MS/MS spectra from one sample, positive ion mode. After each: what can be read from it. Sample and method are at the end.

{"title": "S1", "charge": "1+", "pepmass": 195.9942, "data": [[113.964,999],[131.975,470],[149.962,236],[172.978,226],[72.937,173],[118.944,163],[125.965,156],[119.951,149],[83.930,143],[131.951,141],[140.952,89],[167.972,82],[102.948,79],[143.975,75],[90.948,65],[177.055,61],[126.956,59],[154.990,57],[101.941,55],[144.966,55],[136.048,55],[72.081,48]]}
Likely inorganic or metal-containing ion. Confidence 0.80. Retention 0.1 min.

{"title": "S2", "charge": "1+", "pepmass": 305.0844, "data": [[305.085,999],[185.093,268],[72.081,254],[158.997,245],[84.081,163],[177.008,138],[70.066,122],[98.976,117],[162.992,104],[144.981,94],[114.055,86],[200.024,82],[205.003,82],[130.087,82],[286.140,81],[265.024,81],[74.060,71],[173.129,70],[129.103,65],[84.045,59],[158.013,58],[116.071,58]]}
By mass alone: 130.087 C6H12NO2+, 116.071 C5H10NO2+, 114.055 C5H8NO2+, 84.081 C5H10N+, 84.045 C4H6NO+, 74.060 C3H8NO+, 72.081 C4H10N+, 70.066 C4H8N+. Retention 0.3 min.

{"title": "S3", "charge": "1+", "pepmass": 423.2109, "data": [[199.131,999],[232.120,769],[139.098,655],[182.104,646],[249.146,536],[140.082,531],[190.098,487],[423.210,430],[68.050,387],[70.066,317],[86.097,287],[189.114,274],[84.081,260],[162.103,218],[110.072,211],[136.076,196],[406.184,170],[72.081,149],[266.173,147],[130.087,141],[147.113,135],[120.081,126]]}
Neutral losses: NH3 to 406.184. By mass alone: 162.103 C9H12N3+, 147.113 C6H15N2O2+, 140.082 C6H10N3O+, 139.098 C6H11N4+, 136.076 C8H10NO+, 130.087 C6H12NO2+, 120.081 C8H10N+, 110.072 C5H8N3+, 86.097 C5H12N+, 84.081 C5H10N+, 72.081 C4H10N+, 70.066 C4H8N+, 68.050 C4H6N+. Formula candidates: C17H27N8O5+ (100% of fragment height). Retention 0.5 min.

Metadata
Species: Mus musculus
MS platform: Q-Exactive
Study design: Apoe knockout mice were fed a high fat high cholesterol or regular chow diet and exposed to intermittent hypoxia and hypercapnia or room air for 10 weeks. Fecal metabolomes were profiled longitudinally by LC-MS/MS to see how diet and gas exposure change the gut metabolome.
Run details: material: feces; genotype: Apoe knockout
Title: ApoEKO IHC mousegut
